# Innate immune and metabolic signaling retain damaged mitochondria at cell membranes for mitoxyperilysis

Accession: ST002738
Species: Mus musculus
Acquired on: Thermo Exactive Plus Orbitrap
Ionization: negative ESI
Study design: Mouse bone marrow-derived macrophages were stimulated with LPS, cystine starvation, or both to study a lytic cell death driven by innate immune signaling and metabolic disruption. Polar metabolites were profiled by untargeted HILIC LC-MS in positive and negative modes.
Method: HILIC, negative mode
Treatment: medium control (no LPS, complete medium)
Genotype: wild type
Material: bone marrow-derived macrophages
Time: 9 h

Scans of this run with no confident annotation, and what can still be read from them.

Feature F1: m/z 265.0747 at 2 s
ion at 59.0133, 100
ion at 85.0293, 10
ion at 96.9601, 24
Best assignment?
Tentative formulas, best first: C10H17O6S- (67% of fragment height); C13H14ClN2O2- (48% of fragment height). The first would be C10H18O6S as [M-H]-. Under C10H17O6S-: fragments: 96.9601 HO4S-, 85.0293 C4H5O2-, 59.0133 C2H3O2-.

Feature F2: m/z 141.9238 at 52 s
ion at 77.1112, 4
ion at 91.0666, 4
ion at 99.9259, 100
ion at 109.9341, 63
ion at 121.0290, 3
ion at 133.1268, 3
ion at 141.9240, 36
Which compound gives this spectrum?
Likely inorganic or metal-containing ion.

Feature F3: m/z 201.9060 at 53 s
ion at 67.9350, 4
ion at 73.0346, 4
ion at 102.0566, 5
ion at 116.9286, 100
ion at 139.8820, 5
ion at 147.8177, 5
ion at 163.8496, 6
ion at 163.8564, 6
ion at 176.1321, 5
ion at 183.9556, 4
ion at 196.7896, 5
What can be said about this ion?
Likely inorganic or metal-containing ion.

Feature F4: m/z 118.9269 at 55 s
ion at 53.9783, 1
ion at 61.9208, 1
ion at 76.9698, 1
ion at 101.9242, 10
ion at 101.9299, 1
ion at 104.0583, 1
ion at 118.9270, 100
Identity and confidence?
Likely inorganic or metal-containing ion. A better scan would help confirm this.

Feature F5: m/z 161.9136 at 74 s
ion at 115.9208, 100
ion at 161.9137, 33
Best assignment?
Likely inorganic or metal-containing ion.

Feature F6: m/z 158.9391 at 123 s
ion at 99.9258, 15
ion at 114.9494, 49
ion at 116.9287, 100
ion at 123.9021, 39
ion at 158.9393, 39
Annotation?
Likely inorganic or metal-containing ion.

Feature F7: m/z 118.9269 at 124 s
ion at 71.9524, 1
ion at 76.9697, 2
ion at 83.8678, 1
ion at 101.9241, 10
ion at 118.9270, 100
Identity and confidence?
Likely inorganic or metal-containing ion.

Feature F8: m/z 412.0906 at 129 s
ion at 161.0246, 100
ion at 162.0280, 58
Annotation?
Tentatively O=c1oc2ccccc2c(O)c1C(c1ccccc1)c1c(O)c2ccccc2oc1=O (C25H16O6, [M-H]-). What was isolated is the M+1 isotope of that ion.
